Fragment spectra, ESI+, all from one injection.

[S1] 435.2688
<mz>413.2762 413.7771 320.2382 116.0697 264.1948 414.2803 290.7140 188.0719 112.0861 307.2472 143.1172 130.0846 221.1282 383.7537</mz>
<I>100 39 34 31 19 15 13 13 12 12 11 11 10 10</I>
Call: Fragments with one fitting formula: 116.0697 C5H10NO2+. Observed at 392 s.

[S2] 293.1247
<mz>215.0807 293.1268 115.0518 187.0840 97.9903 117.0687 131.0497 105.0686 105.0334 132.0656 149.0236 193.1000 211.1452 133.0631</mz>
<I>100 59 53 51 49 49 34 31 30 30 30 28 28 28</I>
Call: Mass differences fit C6H6 to 215.0807. Formula candidates: C18H17N2O2+ (score 0.15, explains 77%). Observed at 392 s.

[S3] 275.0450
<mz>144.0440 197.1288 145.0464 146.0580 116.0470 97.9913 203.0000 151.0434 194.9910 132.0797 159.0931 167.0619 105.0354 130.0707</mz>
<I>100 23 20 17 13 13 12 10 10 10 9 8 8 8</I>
<label>"C9H6NO+" "" "" "C9H8NO+" "C8H6N+" "" "" "" "" "" "" "" "" ""</label>
Call: C13H11N2O3S+; most likely C13H10N2O3S as [M+H]+. No structure assigned. A better scan would help confirm this. Observed at 393 s.
Ranked candidates for C13H10N2O3S [M+H]+: Indolokine A4, O=C(C1=NC(C(=O)O)CS1)c1c[nH]c2ccccc12 (12%); something else (88%)

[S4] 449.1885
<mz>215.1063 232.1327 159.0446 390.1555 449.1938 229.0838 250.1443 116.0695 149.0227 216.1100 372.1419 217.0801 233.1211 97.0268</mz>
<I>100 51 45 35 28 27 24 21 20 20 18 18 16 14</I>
<label>"C14H15O2+" "C14H18NO2+" "C10H7O2+" "C20H24NO7+ loss of C2H5NO" "precursor" "C14H13O3+" "C14H20NO3+" "C5H10NO2+" "C8H5O3+" "" "C20H22NO6+ loss of C2H7NO2" "C8H13N2O5+" "" "C5H5O2+"</label>
Call: Tentative composition C22H29N2O8+. Observed at 394 s.
Ranked candidates for C22H28N2O8 [M+H]+: CC(=O)NC1CC(=O)OC1C(O)C(=O)NC(CC(C)C)C1Cc2cccc(O)c2C(=O)O1 (31%); something else (69%)

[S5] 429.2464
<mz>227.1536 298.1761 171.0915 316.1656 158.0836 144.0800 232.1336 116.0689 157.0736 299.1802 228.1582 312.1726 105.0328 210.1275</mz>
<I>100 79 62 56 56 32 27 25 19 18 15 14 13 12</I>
<label>"C15H19N2+" "" "C11H11N2+" "" "" "C10H10N+" "C14H18NO2+" "C5H10NO2+" "C10H9N2+" "" "" "" "C7H5O+" "C15H16N+"</label>
Call: C23H33N4O4+; most likely C23H32N4O4 as [M+H]+. No structure assigned. A better scan would help confirm this. Observed at 395 s.

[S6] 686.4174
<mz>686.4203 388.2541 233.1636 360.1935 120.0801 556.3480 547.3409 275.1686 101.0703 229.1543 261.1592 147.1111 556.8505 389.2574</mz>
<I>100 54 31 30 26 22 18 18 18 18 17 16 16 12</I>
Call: Fragments with one fitting formula: 101.0703 C4H9N2O+. Observed at 398 s.

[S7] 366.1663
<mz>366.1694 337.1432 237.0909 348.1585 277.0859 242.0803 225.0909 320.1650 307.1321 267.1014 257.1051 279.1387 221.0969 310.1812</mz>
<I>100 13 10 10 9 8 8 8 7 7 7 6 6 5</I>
<label>"precursor" "C21H21O4+ loss of CH3N" "C16H13O2+" "C22H22NO3+ loss of H2O" "C18H13O3+ loss of C4H11NO" "C14H12NO3+" "C15H13O2+" "C21H22NO2+ loss of CH2O2" "C20H19O3+ loss of C2H5NO" "C17H15O3+ loss of C5H9NO" "" "C19H19O2+ loss of C3H5NO2" "C16H13O+" "C20H24NO2+ loss of C2O2"</label>
Call: Tentative composition C22H24NO4+. A better scan would help confirm this. Observed at 402 s.

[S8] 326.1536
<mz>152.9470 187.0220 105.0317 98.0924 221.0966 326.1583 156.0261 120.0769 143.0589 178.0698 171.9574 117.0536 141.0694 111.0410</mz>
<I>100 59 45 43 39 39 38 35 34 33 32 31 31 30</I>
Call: Ion formula C14H25NNaO6+; adduct and structure open. This ion alone may not settle the call. Observed at 409 s.

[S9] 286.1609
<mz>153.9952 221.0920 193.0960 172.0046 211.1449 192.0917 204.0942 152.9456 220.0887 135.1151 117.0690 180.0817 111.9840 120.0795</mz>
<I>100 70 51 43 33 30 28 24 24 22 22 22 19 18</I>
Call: Tentative composition C14H24NO5+. A better scan would help confirm this. Some main peaks are unassigned, so the spectrum may be mixed. Observed at 409 s.

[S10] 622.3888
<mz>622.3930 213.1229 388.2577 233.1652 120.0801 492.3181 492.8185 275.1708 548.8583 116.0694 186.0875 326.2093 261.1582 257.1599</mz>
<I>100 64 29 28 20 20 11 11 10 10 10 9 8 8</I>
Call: Fragments with one fitting formula: 116.0694 C5H10NO2+. Observed at 410 s.

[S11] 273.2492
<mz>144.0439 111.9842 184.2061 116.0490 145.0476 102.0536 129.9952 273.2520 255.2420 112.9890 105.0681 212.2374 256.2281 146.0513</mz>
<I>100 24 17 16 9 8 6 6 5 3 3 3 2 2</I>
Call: Tentative composition C15H33N2O2+. A better scan would help confirm this. Observed at 410 s.

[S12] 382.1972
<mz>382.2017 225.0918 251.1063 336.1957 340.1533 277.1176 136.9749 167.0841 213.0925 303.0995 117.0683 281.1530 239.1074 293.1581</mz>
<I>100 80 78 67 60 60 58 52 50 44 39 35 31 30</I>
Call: Mass differences fit C3H6 to 340.1533. Observed at 411 s.

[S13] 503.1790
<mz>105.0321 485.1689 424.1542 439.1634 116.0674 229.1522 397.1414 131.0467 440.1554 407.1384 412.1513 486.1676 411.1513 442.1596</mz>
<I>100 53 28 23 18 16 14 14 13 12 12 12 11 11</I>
<label>"C7H5O+" "C28H25N2O6+ loss of H2O" "C27H22NO4+ loss of CH5NO3" "C27H23N2O4+ loss of CH2O2 + H2O" "" "" "" "C9H7O+" "" "C26H19N2O3+ loss of C2H8O4" "C26H22NO4+ loss of C2H5NO3" "" "C22H23N2O6+ loss of C6H4O" "C27H24NO5+ loss of CH3NO2"</label>
Call: C28H27N2O7+; most likely C28H26N2O7 as [M+H]+. No structure assigned. A better scan would help confirm this. Observed at 411 s.

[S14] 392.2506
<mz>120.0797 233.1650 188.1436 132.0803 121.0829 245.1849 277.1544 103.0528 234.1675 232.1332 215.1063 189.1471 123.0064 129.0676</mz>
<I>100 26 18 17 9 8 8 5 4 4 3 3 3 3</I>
<label>"" "C14H21N2O+" "C13H18N+" "C9H10N+" "" "C12H25N2O3+" "" "C8H7+" "" "" "" "" "" ""</label>
Call: Tentatively Phe-Leu-Ile, CCC(C)C(NC(=O)C(CC(C)C)NC(=O)C(N)Cc1ccccc1)C(=O)O or a related isomer (C21H33N3O4, [M+H]+). Likely class: Polypeptides. Observed at 413 s.
Ranked candidates for C21H33N3O4 [M+H]+: Phe-Leu-Ile, CCC(C)C(NC(=O)C(CC(C)C)NC(=O)C(N)Cc1ccccc1)C(=O)O (6%); Phe-Leu-Leu, CC(C)CC(NC(=O)C(CC(C)C)NC(=O)C(N)Cc1ccccc1)C(=O)O (4%); Phe-Ile-Ile, CCC(C)C(NC(=O)C(NC(=O)C(N)Cc1ccccc1)C(C)CC)C(=O)O (4%); something else (86%)

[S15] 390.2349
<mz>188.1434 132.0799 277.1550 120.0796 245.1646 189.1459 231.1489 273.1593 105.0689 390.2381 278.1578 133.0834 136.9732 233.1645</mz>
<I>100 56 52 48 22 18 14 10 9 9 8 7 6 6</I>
<label>"C13H18N+" "C9H10N+" "" "" "C15H21N2O+" "" "C14H19N2O+" "C16H21N2O2+" "C8H9+" "precursor" "" "" "" "C14H21N2O+"</label>
Call: Tentative composition C21H32N3O4+. Observed at 415 s.

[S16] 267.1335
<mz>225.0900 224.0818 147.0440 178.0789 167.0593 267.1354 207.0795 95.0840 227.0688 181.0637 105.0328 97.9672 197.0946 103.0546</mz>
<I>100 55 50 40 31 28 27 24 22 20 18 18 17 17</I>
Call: Formula candidates: C18H19O2+ (score 0.20, explains 67%). Observed at 417 s.

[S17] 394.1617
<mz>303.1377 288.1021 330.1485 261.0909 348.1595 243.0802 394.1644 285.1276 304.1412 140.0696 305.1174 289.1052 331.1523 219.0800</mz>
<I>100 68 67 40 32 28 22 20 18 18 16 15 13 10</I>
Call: Mass differences fit CH2O2 to 348.1595, CH2O2 + H2O to 330.1485. Formula candidates: C23H24NO5+ (score 0.73, explains 100%). Under C23H24NO5+: fragment formulas: 348.1595 C22H22NO3+, 330.1485 C22H20NO2+, 305.1174 C20H17O3+, 303.1377 C21H19O2+, 288.1021 C19H14NO2+, 285.1276 C21H17O+, 261.0909 C18H13O2+, 243.0802 C18H11O+, 219.0800 C16H11O+, 140.0696 C7H10NO2+. Observed at 419 s.

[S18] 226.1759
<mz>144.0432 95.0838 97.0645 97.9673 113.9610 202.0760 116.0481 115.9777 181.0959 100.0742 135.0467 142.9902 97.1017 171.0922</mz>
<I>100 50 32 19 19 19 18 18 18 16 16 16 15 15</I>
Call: Tentative composition C13H24NO2+. The call may need more than this one scan. Some main peaks are unassigned, so the spectrum may be mixed. Observed at 420 s.

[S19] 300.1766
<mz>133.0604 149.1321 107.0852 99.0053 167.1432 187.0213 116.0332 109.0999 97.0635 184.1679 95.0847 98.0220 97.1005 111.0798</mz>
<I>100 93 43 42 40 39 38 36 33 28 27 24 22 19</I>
<label>"" "C11H17+" "C8H11+" "C4H3O3+" "C11H19O+" "" "C4H6NO3+" "C8H13+" "C6H9O+" "C11H22NO+" "C7H11+" "C4H4NO2+" "C7H13+" "C7H11O+"</label>
Call: Tentative composition C15H26NO5+. A better scan would help confirm this. Observed at 421 s.

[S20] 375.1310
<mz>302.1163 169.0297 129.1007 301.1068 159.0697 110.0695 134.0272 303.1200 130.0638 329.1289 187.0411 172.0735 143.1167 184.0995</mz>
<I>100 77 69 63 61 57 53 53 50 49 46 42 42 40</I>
<label>"C20H16NO2+ loss of C2H3NO2" "" "" "" "" "" "" "" "C9H8N+" "C21H17N2O2+ loss of CH2O2" "" "C11H10NO+" "" ""</label>
Call: Tentative composition C22H19N2O4+. Observed at 422 s.
Ranked candidates for C22H18N2O4 [M+H]+: Cc1ccc2c(=O)c(C3NC(C(=O)O)Cc4c3[nH]c3ccccc43)coc2c1 (31%); something else (69%)

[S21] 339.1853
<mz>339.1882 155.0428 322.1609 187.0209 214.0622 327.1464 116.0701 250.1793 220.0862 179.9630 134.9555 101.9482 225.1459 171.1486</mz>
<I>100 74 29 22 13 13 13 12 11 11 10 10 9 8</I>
<label>"precursor" "" "C15H25NNaO5+ loss of NH3" "" "" "" "C5H10NO2+" "C15H24NO2+ loss of H4NNaO3" "" "" "" "" "" "C9H19N2O+"</label>
Call: C15H28N2NaO5+; most likely C15H28N2O5 as [M+Na]+. No structure assigned. Observed at 424 s.
Ranked candidates for C15H28N2O5 [M+Na]+: 3-hydroxyundecanoyl asparagine, CCCCCCCCC(O)CC(=O)NC(CC(N)=O)C(=O)O (in silico) (11%); 4-amino-2-(decoxycarbonylamino)-4-oxobutanoic acid, CCCCCCCCCCOC(=O)NC(CC(N)=O)C(=O)O (8%); something else (81%)

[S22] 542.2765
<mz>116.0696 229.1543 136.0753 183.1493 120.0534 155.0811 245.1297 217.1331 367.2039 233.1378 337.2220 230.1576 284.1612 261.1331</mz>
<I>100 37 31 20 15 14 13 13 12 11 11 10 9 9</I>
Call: Fragments with one fitting formula: 116.0696 C5H10NO2+. Observed at 428 s.

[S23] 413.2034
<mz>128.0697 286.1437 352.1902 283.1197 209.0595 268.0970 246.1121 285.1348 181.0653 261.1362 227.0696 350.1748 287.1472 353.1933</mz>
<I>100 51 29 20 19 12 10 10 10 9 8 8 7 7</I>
<label>"C6H10NO2+" "C17H20NO3+" "C22H26NO3+ loss of CH3NO2" "C20H15N2+" "C14H9O2+" "C16H14NO3+" "C14H16NO3+" "C20H17N2+" "C13H9O+" "C18H17N2+" "C14H11O3+" "C22H24NO3+ loss of CH5NO2" "" ""</label>
Call: Tentative composition C23H29N2O5+. Observed at 430 s.

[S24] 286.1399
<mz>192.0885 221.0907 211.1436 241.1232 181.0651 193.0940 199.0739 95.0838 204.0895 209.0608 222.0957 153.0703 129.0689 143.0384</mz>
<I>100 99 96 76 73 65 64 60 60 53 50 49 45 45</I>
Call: Tentative composition C17H20NO3+. A better scan would help confirm this. Observed at 430 s.

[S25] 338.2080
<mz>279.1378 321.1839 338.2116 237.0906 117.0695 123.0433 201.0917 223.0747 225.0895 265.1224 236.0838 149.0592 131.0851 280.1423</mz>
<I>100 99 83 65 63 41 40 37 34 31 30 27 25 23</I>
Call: Mass differences fit NH3 to 321.1839, C3H9N to 279.1378. Formula candidates: C22H28NO2+ (score 0.85, explains 100%); C14H32N3O4S+ (score 0.15, explains 95%). Top candidate: [M+H]+ of C22H27NO2. Under C22H28NO2+: fragments: 321.1839 C22H25O2+, 279.1378 C19H19O2+, 265.1224 C18H17O2+, 237.0906 C16H13O2+, 225.0895 C15H13O2+, 223.0747 C15H11O2+, 201.0917 C13H13O2+, 149.0592 C9H9O2+, 131.0851 C10H11+, 123.0433 C7H7O2+, 117.0695 C9H9+. Observed at 431 s.

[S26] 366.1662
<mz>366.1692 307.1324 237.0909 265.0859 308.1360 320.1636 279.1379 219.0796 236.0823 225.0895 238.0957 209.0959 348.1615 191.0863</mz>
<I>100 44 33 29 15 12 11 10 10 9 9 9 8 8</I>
<label>"precursor" "C20H19O3+ loss of C2H5NO" "C16H13O2+" "C17H13O3+" "" "C21H22NO2+ loss of CH2O2" "C19H19O2+ loss of C3H5NO2" "C16H11O+" "" "C15H13O2+" "" "C15H13O+" "C22H22NO3+ loss of H2O" "C15H11+"</label>
Call: Tentative composition C22H24NO4+. Observed at 431 s.

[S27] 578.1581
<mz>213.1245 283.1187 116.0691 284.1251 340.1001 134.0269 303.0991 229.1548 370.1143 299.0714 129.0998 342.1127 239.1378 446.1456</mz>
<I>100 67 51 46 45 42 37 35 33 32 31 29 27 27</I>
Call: Fragments with one fitting formula: 116.0691 C5H10NO2+. Observed at 433 s.

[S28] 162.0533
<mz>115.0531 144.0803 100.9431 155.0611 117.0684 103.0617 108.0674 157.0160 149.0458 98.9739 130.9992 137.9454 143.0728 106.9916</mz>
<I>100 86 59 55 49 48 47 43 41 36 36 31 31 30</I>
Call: Tentative composition C9H8NO2+. A better scan would help confirm this. Some main peaks are unassigned, so the spectrum may be mixed. Observed at 440 s.

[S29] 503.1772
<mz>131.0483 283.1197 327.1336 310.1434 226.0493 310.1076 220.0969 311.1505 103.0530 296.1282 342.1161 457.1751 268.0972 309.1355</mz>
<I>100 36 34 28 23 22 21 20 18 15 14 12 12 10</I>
<label>"C9H7O+" "C20H15N2+" "" "C19H20NO3+" "C13H8NO3+" "C18H16NO4+" "C12H14NO3+" "" "C8H7+" "C18H18NO3+" "" "C27H25N2O5+ loss of CH2O2" "C16H14NO3+" "C22H17N2+"</label>
Call: C28H27N2O7+; most likely C28H26N2O7 as [M+H]+. No structure assigned. Observed at 440 s.

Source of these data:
Organism: Photorhabdus or Xenorhabdus
MS platform: impact
Preparation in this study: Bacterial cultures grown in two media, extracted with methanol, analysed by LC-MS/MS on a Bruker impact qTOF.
Material: bacterial culture extract
Extract: methanol
Method: Bruker impact qTOF LC-MS/MS
Data set: PhotoXeno Thai screen
Repository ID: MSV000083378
